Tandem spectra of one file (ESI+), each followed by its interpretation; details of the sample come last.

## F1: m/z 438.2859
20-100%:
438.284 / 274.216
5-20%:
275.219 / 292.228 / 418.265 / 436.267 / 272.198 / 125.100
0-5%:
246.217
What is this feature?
Ion formula probably C24H40NO6+. Confidence 0.57. tR 4.7 min.
Peak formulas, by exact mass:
- 274.216: C18H28NO+
- 438.284: C24H40NO6+ (precursor)

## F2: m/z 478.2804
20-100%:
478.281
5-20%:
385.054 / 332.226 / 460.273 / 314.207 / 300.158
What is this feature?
Composition C26H40NO7+; not identified further. tR 4.4 min.

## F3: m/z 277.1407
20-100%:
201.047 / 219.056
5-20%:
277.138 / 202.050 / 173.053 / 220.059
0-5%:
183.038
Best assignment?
Composition C14H22NaO4+; not identified further. This ion alone may not settle the call. Much of the strong signal is not assigned to this ion. tR 5.6 min.

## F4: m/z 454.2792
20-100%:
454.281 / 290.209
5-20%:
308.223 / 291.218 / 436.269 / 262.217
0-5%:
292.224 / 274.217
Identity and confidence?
Ion C24H40NO7+, likely [M+H]+ of C24H39NO7; structure open. Confidence 0.87. tR 4.5 min.
Peak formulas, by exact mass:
- 262.217: C17H28NO+
- 274.217: C18H28NO+
- 291.218: C18H29NO2+•
- 436.269: C24H38NO6+ (loss of H2O)
- 454.281: C24H40NO7+ (precursor)

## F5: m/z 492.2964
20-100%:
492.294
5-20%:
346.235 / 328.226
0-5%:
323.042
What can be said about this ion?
Ion formula probably C27H42NO7+. Confidence 0.84. tR 4.7 min.
Peak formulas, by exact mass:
- 328.226: C21H30NO2+
- 492.294: C27H42NO7+ (precursor)

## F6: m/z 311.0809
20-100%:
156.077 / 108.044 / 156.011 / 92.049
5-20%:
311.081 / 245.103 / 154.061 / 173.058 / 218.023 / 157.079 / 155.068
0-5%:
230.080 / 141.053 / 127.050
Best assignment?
Likely Sulfadimethoxine, COc1cc(NS(=O)(=O)c2ccc(N)cc2)nc(OC)n1 (C12H14N4O4S, [M+H]+). Class: Benzene and substituted derivatives. Confidence 0.79. tR 4.4 min.
Ranked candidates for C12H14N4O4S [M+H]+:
- 79% Sulfadimethoxine, COc1cc(NS(=O)(=O)c2ccc(N)cc2)nc(OC)n1
- 9% sulphamoprine, COc1cc(OC)nc(NS(=O)(=O)c2ccc(N)cc2)n1
- 5% Sulfadoxine, COc1ncnc(NS(=O)(=O)c2ccc(N)cc2)c1OC
- 7% not listed
Peak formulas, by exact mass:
- 92.049: C6H6N+
- 108.044: C6H6NO+
- 127.050: C5H7N2O2+
- 154.061: C6H8N3O2+
- 156.011: C6H6NO2S+
- 156.077: C6H10N3O2+
- 218.023: C6H8N3O4S+ (loss of C6H7N)
- 245.103: C12H13N4O2+ (loss of H2O2S)
- 311.081: C12H15N4O4S+ (precursor)

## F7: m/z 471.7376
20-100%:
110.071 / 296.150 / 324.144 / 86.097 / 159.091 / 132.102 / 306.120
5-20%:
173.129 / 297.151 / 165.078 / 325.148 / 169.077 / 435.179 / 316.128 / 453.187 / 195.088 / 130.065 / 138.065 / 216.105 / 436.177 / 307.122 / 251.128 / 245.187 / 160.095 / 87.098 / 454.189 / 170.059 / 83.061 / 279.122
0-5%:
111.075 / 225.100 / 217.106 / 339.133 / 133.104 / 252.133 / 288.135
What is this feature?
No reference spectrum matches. No formula scored well. By mass alone: 159.091 C10H11N2+, 138.065 C6H8N3O+, 132.102 C6H14NO2+, 130.065 C9H8N+, 86.097 C5H12N+, 83.061 C4H7N2+. tR 4.0 min.

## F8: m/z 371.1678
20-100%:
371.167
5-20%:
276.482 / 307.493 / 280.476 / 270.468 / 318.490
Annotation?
Ion formula probably C16H28NaO8+. This scan alone may not settle the call. tR 4.5 min.

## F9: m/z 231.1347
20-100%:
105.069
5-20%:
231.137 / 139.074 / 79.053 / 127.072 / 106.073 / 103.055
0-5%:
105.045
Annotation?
Ion C11H15N6+, likely [M+H]+ of C11H14N6; structure open. Class: Benzene and substituted derivatives. Confidence 0.79. tR 3.5 min.
Ranked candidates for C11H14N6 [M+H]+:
- 50% 2-N-[(2-methylphenyl)methyl]-1,3,5-triazine-2,4,6-triamine, Cc1ccccc1CNc1nc(N)nc(N)n1
- 4% 2-N-[(4-methylphenyl)methyl]-1,3,5-triazine-2,4,6-triamine, Cc1ccc(CNc2nc(N)nc(N)n2)cc1
- 46% not listed
Peak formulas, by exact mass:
- 79.053: C6H7+
- 105.045: C6H5N2+
- 231.137: C11H15N6+ (precursor)

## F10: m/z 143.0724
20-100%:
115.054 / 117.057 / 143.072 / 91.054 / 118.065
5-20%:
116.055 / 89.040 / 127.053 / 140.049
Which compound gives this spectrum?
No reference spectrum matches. No formula scored well. Mass differences fit 3 H2O to 89.040. By mass alone: 115.054 C9H7+, 91.054 C7H7+. tR 1.0 min.

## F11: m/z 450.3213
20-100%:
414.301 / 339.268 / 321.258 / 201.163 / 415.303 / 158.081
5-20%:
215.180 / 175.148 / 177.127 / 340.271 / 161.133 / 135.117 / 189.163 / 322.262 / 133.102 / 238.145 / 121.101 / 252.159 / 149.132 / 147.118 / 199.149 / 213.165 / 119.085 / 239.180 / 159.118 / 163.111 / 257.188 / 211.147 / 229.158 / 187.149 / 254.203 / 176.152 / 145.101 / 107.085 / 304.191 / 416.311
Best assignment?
Likely Glycoursodeoxycholic acid, CC(CCC(=O)NCC(=O)O)C1CCC2C3C(O)CC4CC(O)CCC4(C)C3CCC12C (C26H43NO5, [M+H]+). Confidence 0.83. tR 5.8 min.
Ranked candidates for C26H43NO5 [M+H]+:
- 83% Glycoursodeoxycholic acid, CC(CCC(=O)NCC(=O)O)C1CCC2C3C(O)CC4CC(O)CCC4(C)C3CCC12C
- 3% glycodeoxycholic acid, CC(CCC(=O)NCC(=O)O)C1CCC2C3CCC4CC(O)CCC4(C)C3CC(O)C12C
- 14% not listed
Peak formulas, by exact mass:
- 107.085: C8H11+
- 119.085: C9H11+
- 121.101: C9H13+
- 133.102: C10H13+
- 135.117: C10H15+
- 145.101: C11H13+
- 147.118: C11H15+
- 149.132: C11H17+
- 158.081: C7H12NO3+
- 161.133: C12H17+
- 163.111: C11H15O+
- 175.148: C13H19+
- 177.127: C12H17O+
- 189.163: C14H21+
- 199.149: C15H19+
- 201.163: C15H21+
- 211.147: C16H19+
- 215.180: C16H23+
- 229.158: C16H21O+
- 239.180: C18H23+
- 252.159: C14H22NO3+
- 304.191: C18H26NO3+
- 321.258: C24H33+
- 339.268: C24H35O+
- 414.301: C26H40NO3+ (loss of 2 H2O)

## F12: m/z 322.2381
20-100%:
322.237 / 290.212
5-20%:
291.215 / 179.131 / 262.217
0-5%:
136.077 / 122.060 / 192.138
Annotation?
Tentatively methyl 12-(5-hydroxy-6-methyl-2-pyridinyl)dodecanoate, COC(=O)CCCCCCCCCCCc1ccc(O)c(C)n1 or a related isomer (C19H31NO3, [M+H]+). Confidence 0.51. tR 5.3 min.
Ranked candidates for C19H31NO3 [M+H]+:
- 27% methyl 12-(5-hydroxy-6-methyl-2-pyridinyl)dodecanoate, COC(=O)CCCCCCCCCCCc1ccc(O)c(C)n1
- 73% not listed
Peak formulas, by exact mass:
- 122.060: C7H8NO+
- 179.131: C11H17NO+•
- 192.138: C12H18NO+
- 262.217: C17H28NO+ (loss of C2H4O2)
- 290.212: C18H28NO2+ (loss of CH4O)
- 322.237: C19H32NO3+ (precursor)

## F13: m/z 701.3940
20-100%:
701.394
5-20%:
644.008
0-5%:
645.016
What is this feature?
Composition C30H62NaO16+; not identified further. This ion alone may not settle the call. tR 4.1 min.

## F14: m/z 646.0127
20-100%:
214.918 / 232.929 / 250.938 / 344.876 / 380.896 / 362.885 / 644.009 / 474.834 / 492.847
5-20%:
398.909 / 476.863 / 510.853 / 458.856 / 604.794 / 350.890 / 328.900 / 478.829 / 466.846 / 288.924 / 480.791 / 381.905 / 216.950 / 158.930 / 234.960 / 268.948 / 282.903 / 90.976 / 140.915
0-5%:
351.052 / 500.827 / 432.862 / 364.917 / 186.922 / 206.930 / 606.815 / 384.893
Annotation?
Reads as inorganic or metal-containing ion. Confidence 0.80. tR 0.2 min.

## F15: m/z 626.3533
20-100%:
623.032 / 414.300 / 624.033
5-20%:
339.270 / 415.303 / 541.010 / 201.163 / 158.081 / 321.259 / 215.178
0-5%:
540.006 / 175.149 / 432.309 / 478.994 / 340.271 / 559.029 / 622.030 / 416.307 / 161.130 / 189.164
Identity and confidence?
Ion C32H52NO11+, likely [M+H]+ of C32H51NO11; structure open. Much of the strong signal is not assigned to this ion. tR 5.3 min.

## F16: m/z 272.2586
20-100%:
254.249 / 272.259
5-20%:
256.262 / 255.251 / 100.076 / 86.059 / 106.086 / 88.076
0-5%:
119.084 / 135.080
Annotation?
Composition C16H34NO2+; not identified further. This scan alone may not settle the call. tR 5.9 min.

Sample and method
Organism or sample type: Homo sapiens
Acquired on: maXis
Preparation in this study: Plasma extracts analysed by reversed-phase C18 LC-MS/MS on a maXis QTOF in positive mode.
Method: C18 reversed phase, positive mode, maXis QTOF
Material: blood plasma
Study: ONR - Human-Plasma - QTOF
Repository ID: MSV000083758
